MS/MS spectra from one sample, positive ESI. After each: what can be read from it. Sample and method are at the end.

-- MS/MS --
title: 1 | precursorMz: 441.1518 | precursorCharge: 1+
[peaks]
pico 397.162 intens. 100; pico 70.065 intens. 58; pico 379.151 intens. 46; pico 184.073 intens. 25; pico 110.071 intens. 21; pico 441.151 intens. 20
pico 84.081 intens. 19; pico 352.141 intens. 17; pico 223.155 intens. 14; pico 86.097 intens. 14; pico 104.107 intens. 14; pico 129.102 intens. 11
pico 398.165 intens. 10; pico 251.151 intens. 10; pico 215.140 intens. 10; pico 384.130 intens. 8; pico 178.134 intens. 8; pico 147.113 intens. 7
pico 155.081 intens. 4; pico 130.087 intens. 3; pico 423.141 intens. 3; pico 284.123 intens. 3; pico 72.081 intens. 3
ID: Precursor loses CO2 to 397.162. By mass alone: 147.113 C6H15N2O2+, 110.071 C5H8N3+, 104.107 C5H14NO+, 86.097 C5H12N+, 84.081 C5H10N+, 70.065 C4H8N+. Often a marker: 110.071 (histidine immonium), 84.081 (lysine or pipecolate immonium), 70.065 (proline immonium); isomers are possible. Candidate ion formulas, none certain: C20H21N6O6+ (96% of fragment height). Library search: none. Observed at 1.5 min.

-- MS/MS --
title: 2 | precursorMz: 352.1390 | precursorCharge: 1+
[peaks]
pico 352.139 intens. 100 (C17H22NO7+ precursor); pico 121.065 intens. 77 (C8H9O+); pico 204.102 intens. 77 (C12H14NO2+ (loss of C5H8O5)); pico 186.091 intens. 45 (C12H12NO+ (loss of C5H10O6)); pico 161.084 intens. 19 (C10H11NO+•); pico 222.113 intens. 15 (C12H16NO3+ (loss of C5H6O4))
pico 188.107 intens. 13 (C12H14NO+ (loss of C5H8O6)); pico 162.091 intens. 12 (C10H12NO+ (loss of C7H10O6)); pico 205.109 intens. 12 (C12H15NO2+•); pico 70.065 intens. 10 (C4H8N+); pico 87.044 intens. 10 (C4H7O2+); pico 184.074 intens. 9
pico 159.080 intens. 9 (C11H11O+ (loss of C6H11NO6)); pico 104.107 intens. 8 (C5H14NO+); pico 73.029 intens. 7 (C3H5O2+); pico 86.097 intens. 7 (C5H12N+); pico 147.080 intens. 7 (C10H11O+); pico 160.076 intens. 6 (C10H10NO+ (loss of C7H12O6))
pico 187.095 intens. 5; pico 175.075 intens. 5 (C11H11O2+ (loss of C6H11NO5)); pico 72.081 intens. 5 (C4H10N+); pico 206.117 intens. 5 (C12H16NO2+ (loss of C5H6O5)); pico 287.091 intens. 5 (C16H15O5+ (loss of CH7NO2)); pico 152.057 intens. 3
pico 174.091 intens. 3; pico 85.029 intens. 3; pico 84.081 intens. 3; pico 116.070 intens. 3; pico 136.062 intens. 2; pico 176.107 intens. 2
ID: Ion formula probably C17H22NO7+. Observed at 1.6 min.

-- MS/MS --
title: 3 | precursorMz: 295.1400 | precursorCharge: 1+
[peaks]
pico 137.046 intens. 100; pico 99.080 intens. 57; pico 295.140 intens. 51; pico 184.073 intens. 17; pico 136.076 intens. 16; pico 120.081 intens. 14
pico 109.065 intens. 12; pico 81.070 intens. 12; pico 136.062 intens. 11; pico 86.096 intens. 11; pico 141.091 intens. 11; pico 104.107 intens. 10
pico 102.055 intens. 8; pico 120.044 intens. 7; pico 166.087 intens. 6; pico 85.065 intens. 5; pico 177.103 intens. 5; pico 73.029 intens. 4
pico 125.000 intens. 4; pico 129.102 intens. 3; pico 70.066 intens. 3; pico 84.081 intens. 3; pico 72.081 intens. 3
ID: By mass alone: 166.087 C9H12NO2+, 120.081 C8H10N+, 104.107 C5H14NO+, 102.055 C4H8NO2+, 86.096 C5H12N+, 81.070 C6H9+. Candidate ion formulas, none certain: C13H19N4O4+ (97% of fragment height). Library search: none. Observed at 1.6 min.

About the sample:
Source given for the study: environmental samples
Instrument: Q Exactive
Preparation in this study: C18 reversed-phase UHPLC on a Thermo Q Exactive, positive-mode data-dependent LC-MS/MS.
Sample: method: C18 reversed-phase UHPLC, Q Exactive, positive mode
Project: EMP 500 Metabolomics
